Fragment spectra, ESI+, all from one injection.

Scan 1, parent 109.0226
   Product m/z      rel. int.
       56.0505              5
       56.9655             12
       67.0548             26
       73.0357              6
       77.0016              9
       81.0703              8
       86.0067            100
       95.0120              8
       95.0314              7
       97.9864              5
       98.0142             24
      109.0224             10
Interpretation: Unknown. RT 6.2 min.

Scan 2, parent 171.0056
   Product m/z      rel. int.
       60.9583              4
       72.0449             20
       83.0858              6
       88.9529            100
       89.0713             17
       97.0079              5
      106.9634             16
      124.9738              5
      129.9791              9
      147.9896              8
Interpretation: Composition C8H4NaO3+; not identified further. Another ion of the same compound would help confirm this. Much of the strong signal is not assigned to this ion. RT 6.1 min.

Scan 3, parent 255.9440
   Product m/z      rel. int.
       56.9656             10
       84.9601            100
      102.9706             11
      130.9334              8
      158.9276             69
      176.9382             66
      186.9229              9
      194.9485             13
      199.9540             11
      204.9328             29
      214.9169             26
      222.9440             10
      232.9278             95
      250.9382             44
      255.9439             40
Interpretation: Likely inorganic or metal-containing ion. RT 6.2 min.

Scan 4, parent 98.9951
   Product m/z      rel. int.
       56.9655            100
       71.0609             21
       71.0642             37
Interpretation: Likely inorganic or metal-containing ion. This scan alone may not settle the call. RT 6.2 min.

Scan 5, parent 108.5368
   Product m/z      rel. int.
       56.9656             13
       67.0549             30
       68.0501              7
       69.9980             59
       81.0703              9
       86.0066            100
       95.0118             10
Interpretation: Unassigned. RT 6.2 min.

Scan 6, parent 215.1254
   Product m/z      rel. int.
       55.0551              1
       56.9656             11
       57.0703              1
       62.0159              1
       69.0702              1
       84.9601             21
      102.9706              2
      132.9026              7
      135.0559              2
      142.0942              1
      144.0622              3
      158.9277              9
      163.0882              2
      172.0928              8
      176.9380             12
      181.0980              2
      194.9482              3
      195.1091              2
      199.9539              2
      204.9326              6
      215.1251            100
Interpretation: Likely inorganic or metal-containing ion. This scan alone may not settle the call. RT 6.2 min.

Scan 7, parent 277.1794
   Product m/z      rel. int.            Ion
       56.9656             18
       57.0706            100        C4H9+
       59.0498              8       C3H7O+
       70.0551              5
       81.0704              7        C6H9+
       84.9601             66
       88.8848              5
      102.9705              6
      147.0441             75      C9H7O2+
      165.0545             66      C9H9O3+
      179.1064              7 C11H15O2+ (loss of C6H10O)
      193.9422              4
      203.1058              8
      212.9457             30
      214.8344              5
      221.1171             66 C13H17O3+ (loss of C4H8)
      230.9573             29
      235.1691             30 C15H23O2+ (loss of C2H2O)
      235.9608              8
      248.9397              5
      272.2348              5
      277.1809             48 C17H25O3+ precursor
Interpretation: [M+H]+ of C17H24O3; best candidate, uncertain: 3,5-Di-tert-butyl-4-hydroxycinnamic acid, (E)-, CC(C)(C)c1cc(C=CC(=O)O)cc(C(C)(C)C)c1O. RT 6.1 min.
Possible structures for C17H24O3 [M+H]+ (probability): 3,5-Di-tert-butyl-4-hydroxycinnamic acid, (E)-, CC(C)(C)c1cc(C=CC(=O)O)cc(C(C)(C)C)c1O 0.64; not listed 0.36

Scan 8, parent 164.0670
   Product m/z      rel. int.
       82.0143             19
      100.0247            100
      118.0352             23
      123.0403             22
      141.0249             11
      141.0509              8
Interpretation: Reads as magnesium adduct ion (MgC6H10N3O+). RT 6.2 min.

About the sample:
Mass spectrometer: Q Exactive Plus
Run details: method: C18 reverse phase, positive mode, Q Exactive Plus; extract: methanol/dichloromethane/ethyl acetate/acetonitrile 1:1:1:1; setting: city: Ladera Ranch; material: backyard soil; state: CA
Study: Universtiy of Oklahoma USA soils 2019
